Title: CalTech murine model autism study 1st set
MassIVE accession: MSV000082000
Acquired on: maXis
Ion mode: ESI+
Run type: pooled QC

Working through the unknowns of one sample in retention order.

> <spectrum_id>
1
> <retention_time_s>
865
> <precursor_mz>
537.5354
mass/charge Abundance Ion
282.2781 999 C18H36NO+
537.5350 639 precursor
283.2827 210
299.3045 208 C18H39N2O+
281.2953 151 C18H37N2+
300.3079 45
310.3055 37
284.2813 30
254.2508 24
$$$$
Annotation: [M+H]+ of C34H68N2O2; a weak lead is N-[2-(hexadecanoylamino)ethyl]hexadecanamide, CCCCCCCCCCCCCCCC(=O)NCCNC(=O)CCCCCCCCCCCCCCC or something close to it.
Chance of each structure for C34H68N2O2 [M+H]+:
  N-[2-(hexadecanoylamino)ethyl]hexadecanamide, CCCCCCCCCCCCCCCC(=O)NCCNC(=O)CCCCCCCCCCCCCCC 68%
  other 32%

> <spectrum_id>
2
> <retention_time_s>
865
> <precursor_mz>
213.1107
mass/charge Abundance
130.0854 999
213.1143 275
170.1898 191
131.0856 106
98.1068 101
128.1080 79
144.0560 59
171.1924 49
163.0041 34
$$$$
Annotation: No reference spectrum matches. No formula scored well.

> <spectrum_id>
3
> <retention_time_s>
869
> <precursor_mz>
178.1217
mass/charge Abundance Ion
178.1228 999 precursor
119.0489 157 C8H7O+
109.0755 110
165.1132 97 C10H15NO+•
153.9354 93
$$$$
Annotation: C11H16NO+; most likely C11H15NO as [M+H]+. No structure assigned.

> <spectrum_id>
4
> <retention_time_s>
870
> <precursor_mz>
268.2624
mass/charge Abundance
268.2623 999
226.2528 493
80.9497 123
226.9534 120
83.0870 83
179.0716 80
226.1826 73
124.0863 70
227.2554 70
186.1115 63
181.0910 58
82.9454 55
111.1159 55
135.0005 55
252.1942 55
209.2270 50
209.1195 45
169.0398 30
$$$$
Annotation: Tentative composition C17H34NO+. A better scan would help confirm this.

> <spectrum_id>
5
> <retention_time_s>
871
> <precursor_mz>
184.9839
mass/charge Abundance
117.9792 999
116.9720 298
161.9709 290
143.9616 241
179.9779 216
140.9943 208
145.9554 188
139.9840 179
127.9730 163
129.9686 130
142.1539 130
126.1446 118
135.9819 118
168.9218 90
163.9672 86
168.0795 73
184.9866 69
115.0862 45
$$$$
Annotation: Likely inorganic or metal-containing ion.

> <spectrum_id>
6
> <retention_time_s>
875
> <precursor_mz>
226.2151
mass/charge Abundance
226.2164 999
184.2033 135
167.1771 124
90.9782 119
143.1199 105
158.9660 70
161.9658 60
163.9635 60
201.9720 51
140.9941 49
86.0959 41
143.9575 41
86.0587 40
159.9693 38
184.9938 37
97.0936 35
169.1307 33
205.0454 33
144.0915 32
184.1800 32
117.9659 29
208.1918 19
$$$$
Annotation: Tentative composition C14H28NO+. A better scan would help confirm this.

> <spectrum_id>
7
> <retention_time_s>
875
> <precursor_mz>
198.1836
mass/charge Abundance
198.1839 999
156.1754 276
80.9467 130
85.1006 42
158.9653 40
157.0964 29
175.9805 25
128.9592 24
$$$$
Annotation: Tentative composition C12H24NO+. A better scan would help confirm this.

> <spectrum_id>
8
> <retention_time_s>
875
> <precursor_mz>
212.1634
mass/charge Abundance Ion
130.0855 999 C6H12NO2+
212.1628 820 precursor
170.1882 317
83.0857 68 C6H11+
153.1598 54
119.0497 43
171.1916 43
197.1130 40
86.0967 35
102.9633 35
170.1447 34
130.1126 32
131.0856 32
97.0967 25
111.1163 25
153.1243 25
$$$$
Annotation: C12H22NO2+; most likely C12H21NO2 as [M+H]+. No structure assigned. A better scan would help confirm this.

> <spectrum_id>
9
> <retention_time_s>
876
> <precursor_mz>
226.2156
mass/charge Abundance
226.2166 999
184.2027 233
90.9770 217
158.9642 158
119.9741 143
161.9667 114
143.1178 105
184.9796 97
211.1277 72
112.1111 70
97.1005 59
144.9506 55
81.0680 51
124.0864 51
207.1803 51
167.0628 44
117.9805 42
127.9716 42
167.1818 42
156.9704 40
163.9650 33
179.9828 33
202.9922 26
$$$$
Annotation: Tentative composition C14H28NO+. A better scan would help confirm this.

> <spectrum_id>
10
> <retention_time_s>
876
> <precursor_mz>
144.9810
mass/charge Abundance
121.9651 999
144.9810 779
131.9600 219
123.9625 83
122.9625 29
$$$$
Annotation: Likely inorganic or metal-containing ion.

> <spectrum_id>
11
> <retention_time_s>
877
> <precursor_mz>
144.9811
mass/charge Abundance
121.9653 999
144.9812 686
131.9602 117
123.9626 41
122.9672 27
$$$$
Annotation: Likely inorganic or metal-containing ion.

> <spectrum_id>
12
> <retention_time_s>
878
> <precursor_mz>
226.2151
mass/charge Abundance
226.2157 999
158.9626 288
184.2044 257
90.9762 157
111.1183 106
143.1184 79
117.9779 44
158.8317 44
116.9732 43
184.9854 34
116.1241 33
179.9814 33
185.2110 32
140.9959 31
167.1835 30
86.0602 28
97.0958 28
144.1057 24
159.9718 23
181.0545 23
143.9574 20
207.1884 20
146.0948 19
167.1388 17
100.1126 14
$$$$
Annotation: Tentative composition C14H28NO+. A better scan would help confirm this.

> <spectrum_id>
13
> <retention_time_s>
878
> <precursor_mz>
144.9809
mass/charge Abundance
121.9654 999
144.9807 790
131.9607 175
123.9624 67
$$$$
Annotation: Likely inorganic or metal-containing ion.

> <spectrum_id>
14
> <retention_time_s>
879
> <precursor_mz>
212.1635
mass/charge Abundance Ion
130.0857 999 C6H12NO2+
212.1627 785 precursor
170.1903 435
153.1632 176 C11H21+
97.1038 161
131.0883 112
171.1907 86
115.1252 64
128.1066 61 C7H14NO+
83.0859 55 C6H11+
169.1311 55
154.1645 48
95.0842 42 C7H11+
148.9768 42
162.9883 39
169.1754 39
195.0950 39
172.0733 35
111.1146 34
157.1414 30
$$$$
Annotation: C12H22NO2+; most likely C12H21NO2 as [M+H]+. No structure assigned. A better scan would help confirm this.

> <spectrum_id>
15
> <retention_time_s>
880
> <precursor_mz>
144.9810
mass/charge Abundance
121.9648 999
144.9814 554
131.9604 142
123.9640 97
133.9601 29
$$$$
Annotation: Likely inorganic or metal-containing ion.

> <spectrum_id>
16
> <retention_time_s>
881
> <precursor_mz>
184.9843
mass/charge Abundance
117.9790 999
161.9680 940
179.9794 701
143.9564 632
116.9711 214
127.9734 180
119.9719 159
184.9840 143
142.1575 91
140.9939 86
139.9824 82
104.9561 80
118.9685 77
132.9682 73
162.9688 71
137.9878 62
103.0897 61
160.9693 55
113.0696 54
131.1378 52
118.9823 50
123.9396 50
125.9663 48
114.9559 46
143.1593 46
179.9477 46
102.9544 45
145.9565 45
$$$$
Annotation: Likely inorganic or metal-containing ion.

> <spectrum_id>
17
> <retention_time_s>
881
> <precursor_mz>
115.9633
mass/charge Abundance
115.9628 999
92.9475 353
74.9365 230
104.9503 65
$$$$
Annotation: Likely inorganic or metal-containing ion. A better scan would help confirm this.

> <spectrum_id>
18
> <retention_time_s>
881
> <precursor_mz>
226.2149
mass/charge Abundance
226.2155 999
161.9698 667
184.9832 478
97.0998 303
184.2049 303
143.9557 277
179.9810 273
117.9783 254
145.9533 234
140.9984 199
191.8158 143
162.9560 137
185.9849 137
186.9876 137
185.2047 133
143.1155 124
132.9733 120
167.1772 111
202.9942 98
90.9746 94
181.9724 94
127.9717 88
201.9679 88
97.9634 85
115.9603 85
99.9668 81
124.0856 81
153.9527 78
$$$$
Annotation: Tentative composition C14H28NO+. A better scan would help confirm this. Some main peaks are unassigned, so the spectrum may be mixed.

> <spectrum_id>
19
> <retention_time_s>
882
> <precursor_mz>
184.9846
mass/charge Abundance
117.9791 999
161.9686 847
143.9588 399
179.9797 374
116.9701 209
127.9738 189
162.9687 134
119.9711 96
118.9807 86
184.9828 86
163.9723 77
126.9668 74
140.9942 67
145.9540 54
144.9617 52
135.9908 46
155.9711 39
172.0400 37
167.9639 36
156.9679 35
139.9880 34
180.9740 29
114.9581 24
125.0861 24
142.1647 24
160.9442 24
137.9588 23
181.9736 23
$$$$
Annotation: Likely inorganic or metal-containing ion.
